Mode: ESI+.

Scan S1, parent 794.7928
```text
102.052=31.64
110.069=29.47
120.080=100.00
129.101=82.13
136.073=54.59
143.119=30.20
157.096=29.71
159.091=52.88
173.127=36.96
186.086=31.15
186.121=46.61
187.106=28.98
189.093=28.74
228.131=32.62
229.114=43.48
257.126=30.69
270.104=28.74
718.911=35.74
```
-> No confident match or formula. It comes off at 496 s.

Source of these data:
Sample origin: Homo sapiens
Mass spectrometer: maXis
Preparation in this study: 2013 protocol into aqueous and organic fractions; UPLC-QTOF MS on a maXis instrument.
Method: aqueous extract, maXis
Material: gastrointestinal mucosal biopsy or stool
Title: Human dataset
Accession: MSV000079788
